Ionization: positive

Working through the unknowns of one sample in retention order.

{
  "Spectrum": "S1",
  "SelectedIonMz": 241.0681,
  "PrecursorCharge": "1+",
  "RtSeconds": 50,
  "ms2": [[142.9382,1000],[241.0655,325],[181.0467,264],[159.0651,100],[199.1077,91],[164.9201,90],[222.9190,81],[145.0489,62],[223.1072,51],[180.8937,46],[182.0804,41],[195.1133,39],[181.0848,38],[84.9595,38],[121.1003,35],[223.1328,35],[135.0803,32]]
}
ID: Mass differences fit C2H4O2 to 181.0467. Peaks explained: 181.0467 C7H10NaO4+, 159.0651 C7H11O4+, 145.0489 C6H9O4+. Ion formula C9H14NaO6+; adduct and structure open.

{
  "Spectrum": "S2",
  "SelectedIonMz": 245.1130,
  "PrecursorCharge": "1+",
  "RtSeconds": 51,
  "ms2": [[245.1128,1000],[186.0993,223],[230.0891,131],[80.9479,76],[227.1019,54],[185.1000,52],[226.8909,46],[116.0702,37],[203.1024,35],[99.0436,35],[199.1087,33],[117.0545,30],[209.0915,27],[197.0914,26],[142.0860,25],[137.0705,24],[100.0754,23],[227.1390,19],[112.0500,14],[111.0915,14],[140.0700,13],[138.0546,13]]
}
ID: Mass differences fit H2O to 227.1019, C2H2O to 203.1024, CH2O2 to 199.1087, C5H7NO3 to 116.0702. [M+H]+ of C10H16N2O5; best candidate, uncertain: palythine, COC1C(=N)CC(O)(CO)CC1=NCC(=O)O. Class: Carboxylic acids and derivatives.
Possible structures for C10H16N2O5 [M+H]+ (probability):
  palythine, COC1C(=N)CC(O)(CO)CC1=NCC(=O)O 0.67
  other 0.33

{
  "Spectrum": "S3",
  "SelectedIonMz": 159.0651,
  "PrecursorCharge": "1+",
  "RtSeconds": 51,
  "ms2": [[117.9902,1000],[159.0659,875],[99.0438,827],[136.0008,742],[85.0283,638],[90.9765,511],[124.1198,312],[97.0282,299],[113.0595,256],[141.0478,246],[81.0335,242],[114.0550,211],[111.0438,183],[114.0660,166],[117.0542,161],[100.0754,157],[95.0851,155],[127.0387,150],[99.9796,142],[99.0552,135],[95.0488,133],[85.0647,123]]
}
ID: Mass differences fit CH4O to 127.0387, C2H2O to 117.0542, CH2O2 to 113.0595, C2H4O2 to 99.0438. Ion formula C7H11O4+; adduct and structure open. This scan alone may not settle the call.

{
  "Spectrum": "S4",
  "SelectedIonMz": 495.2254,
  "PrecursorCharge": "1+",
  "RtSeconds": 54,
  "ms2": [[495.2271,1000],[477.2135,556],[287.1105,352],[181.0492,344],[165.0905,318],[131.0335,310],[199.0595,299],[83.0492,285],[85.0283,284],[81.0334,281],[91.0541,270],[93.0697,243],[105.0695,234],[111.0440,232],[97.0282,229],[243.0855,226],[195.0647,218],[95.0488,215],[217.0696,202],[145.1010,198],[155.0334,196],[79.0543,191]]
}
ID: Mass differences fit H2O to 477.2135. Tentative formulas, best first: C22H39O10S+ (score 0.83, explains 100%). Assuming C22H39O10S+: main product ions: 477.2135 C22H37O9S+, 287.1105 C13H19O7+, 181.0492 C9H9O4+, 165.0905 C10H13O2+. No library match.

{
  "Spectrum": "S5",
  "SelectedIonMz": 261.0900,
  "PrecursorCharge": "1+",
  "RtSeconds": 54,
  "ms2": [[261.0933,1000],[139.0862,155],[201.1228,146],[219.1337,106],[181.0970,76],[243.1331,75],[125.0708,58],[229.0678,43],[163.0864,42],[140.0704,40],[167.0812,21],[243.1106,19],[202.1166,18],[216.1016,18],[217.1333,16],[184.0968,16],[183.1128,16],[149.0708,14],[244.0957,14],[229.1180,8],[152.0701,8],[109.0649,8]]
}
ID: By mass alone: 167.0812 C8H11N2O2+, 152.0701 C8H10NO2+, 140.0704 C7H10NO2+, 139.0862 C7H11N2O+, 125.0708 C6H9N2O+, 109.0649 C7H9O+. No confident formula. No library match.

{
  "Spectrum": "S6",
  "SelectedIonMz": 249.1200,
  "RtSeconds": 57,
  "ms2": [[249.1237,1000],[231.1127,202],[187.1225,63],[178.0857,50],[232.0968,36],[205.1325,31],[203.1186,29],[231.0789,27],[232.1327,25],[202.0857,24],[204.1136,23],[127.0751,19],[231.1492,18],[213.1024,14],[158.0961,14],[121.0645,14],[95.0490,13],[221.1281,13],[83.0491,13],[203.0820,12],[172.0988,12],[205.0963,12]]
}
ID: By mass alone: 127.0751 C7H11O2+, 121.0645 C8H9O+, 95.0490 C6H7O+, 83.0491 C5H7O+. No confident formula. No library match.

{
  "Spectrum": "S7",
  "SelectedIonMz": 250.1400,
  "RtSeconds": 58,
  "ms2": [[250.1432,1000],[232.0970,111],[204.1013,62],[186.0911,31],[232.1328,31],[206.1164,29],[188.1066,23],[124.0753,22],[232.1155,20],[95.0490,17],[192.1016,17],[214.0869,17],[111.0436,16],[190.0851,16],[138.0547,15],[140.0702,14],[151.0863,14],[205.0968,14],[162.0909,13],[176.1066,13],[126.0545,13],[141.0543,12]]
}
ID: By mass alone: 141.0543 C7H9O3+, 140.0702 C7H10NO2+, 126.0545 C6H8NO2+, 124.0753 C7H10NO+, 111.0436 C6H7O2+, 95.0490 C6H7O+. No confident formula. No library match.

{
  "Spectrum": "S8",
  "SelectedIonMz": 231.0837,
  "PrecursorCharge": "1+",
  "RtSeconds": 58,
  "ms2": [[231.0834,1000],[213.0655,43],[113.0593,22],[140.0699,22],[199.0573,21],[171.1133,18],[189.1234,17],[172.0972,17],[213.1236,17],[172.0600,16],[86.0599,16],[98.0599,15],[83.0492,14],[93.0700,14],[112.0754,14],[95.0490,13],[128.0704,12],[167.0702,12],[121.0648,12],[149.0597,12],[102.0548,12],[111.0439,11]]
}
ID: Mass differences fit CH4O to 199.0573. Ion formula probably C8H16NaO6+. This scan alone may not settle the call.

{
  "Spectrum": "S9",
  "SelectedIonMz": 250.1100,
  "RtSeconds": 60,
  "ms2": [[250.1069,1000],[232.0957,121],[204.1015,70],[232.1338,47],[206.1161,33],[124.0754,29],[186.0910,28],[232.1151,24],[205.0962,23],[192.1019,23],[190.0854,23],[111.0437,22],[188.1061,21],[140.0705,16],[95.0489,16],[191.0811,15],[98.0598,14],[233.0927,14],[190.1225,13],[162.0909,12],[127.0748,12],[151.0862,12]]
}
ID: Reads as calcium adduct ion (CaC10H18N4O+).

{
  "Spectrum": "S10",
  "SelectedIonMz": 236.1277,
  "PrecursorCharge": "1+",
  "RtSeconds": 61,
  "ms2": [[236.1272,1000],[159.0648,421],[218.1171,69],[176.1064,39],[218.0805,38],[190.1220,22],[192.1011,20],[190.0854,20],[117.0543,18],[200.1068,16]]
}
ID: Mass differences fit H2O to 218.1171. Ion formula probably C13H18NO3+.

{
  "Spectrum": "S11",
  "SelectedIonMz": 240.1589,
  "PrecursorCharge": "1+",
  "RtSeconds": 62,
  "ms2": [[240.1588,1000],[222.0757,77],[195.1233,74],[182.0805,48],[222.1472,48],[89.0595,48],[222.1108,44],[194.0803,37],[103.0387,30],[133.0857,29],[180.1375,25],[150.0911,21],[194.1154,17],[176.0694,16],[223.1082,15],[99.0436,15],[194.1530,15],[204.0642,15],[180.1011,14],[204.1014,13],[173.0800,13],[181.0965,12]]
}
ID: Mass differences fit H2O to 222.1472, CH2O2 to 194.1530, C2H4O2 to 180.1375. Ion formula probably C13H22NO3+. This scan alone may not settle the call.

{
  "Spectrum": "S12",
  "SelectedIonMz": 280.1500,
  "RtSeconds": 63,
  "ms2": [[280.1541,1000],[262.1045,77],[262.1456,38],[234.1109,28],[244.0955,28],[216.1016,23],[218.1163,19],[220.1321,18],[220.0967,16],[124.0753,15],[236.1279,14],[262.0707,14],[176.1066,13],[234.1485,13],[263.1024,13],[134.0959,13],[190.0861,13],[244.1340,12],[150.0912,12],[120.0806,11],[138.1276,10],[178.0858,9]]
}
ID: By mass alone: 138.1276 C9H16N+, 124.0753 C7H10NO+. No confident formula. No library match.

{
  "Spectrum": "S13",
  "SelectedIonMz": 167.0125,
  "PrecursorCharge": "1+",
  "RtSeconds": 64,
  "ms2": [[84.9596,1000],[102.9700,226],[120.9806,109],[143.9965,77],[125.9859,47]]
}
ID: Reads as inorganic or metal-containing ion.

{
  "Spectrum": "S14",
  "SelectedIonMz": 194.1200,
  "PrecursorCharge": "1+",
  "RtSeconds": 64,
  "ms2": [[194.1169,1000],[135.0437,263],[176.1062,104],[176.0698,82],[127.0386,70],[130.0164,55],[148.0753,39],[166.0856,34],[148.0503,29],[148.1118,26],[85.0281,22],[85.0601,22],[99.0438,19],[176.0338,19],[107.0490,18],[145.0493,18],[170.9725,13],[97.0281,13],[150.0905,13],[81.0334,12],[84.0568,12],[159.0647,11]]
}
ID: C11H16NO2+; most likely C11H15NO2 as [M+H]+. No structure assigned.

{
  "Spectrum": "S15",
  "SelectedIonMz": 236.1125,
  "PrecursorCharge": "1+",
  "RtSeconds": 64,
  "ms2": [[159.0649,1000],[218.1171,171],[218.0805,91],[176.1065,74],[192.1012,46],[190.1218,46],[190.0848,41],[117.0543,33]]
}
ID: Likely triacetin, CC(=O)OCC(COC(C)=O)OC(C)=O (C9H14O6, [M+NH4]+).
Possible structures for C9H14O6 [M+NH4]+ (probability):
  triacetin, CC(=O)OCC(COC(C)=O)OC(C)=O 0.80
  1,1-diacetyloxypropan-2-yl acetate, CC(=O)OC(C)C(OC(C)=O)OC(C)=O 0.04
  other 0.16

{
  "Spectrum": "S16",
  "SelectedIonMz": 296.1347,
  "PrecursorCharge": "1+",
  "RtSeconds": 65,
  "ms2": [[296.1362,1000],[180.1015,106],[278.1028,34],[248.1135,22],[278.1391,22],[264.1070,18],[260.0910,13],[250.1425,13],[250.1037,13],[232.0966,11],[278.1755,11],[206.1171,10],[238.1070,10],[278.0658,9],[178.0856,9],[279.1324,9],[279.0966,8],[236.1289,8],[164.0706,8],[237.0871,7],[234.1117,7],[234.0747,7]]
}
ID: No confident formula. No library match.

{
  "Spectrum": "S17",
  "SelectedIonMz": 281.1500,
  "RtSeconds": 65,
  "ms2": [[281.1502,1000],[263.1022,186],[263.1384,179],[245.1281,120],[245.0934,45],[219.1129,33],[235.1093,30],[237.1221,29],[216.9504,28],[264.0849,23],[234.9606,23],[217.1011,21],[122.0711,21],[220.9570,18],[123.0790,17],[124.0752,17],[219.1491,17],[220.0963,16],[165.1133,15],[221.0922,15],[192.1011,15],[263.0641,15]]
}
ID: Mass differences fit H2O to 263.1384, 2 H2O to 245.1281. Ion formula C14H21N2O4+; adduct and structure open.

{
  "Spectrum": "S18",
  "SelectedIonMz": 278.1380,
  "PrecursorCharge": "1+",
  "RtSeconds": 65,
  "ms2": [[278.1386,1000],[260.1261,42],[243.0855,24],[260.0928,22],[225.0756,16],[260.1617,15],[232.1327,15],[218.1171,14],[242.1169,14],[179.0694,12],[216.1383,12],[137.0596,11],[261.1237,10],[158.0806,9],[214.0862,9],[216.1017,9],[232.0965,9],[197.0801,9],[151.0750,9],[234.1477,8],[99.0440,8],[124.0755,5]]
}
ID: Mass differences fit 2 H2O to 242.1169, CH2O2 to 232.1327, C2H6O to 232.0965, C2H4O2 to 218.1171. Fragments: 242.1169 C15H16NO2+, 232.1327 C14H18NO2+, 218.1171 C13H16NO2+, 179.0694 C10H11O3+. Ion formula C15H20NO4+; adduct and structure open.

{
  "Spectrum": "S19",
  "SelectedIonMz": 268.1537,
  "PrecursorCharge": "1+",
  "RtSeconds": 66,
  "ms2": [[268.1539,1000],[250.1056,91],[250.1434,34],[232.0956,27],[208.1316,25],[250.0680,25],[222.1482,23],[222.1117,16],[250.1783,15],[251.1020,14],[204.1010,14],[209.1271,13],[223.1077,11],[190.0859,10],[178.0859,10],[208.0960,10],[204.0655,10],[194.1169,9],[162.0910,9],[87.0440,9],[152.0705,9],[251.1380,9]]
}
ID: Mass differences fit H2O to 250.1434, CH2O2 to 222.1482, C2H6O to 222.1117, C2H4O2 to 208.1316. Peaks explained: 250.1434 C14H20NO3+, 222.1482 C13H20NO2+, 222.1117 C12H16NO3+, 204.1010 C12H14NO2+. Ion formula C14H22NO4+; adduct and structure open.

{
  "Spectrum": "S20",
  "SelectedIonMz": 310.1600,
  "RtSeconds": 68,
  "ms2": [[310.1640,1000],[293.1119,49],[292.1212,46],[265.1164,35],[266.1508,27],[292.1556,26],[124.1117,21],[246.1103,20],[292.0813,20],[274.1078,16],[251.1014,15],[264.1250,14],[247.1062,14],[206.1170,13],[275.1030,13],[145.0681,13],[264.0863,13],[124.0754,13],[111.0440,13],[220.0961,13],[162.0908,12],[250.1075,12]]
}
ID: By mass alone: 124.0754 C7H10NO+, 111.0440 C6H7O2+. No confident formula. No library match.

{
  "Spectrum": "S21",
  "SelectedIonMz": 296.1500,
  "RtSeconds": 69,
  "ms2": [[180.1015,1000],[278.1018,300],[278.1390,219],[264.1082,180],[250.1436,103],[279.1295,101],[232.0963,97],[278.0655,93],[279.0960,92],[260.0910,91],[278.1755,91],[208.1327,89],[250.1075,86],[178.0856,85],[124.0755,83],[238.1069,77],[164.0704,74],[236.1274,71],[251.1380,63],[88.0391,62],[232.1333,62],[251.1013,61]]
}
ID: Mass differences fit H2O to 278.1390, CH2O2 to 250.1436. Assigned ions: 278.1390 C15H20NO4+, 250.1436 C14H20NO3+, 250.1075 C13H16NO4+, 232.0963 C13H14NO3+, 208.1327 C12H18NO2+, 180.1015 C10H14NO2+. Ion formula probably C15H22NO5+.

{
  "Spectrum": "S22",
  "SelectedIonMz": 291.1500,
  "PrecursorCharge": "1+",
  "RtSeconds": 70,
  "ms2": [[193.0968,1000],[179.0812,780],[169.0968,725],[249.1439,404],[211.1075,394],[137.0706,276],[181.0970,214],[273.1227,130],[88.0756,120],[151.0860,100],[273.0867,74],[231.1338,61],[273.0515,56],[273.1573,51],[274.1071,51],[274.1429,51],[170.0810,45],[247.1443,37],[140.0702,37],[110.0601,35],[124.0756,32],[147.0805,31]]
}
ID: By mass alone: 169.0968 C8H13N2O2+, 151.0860 C8H11N2O+, 88.0756 C4H10NO+. No confident formula. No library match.
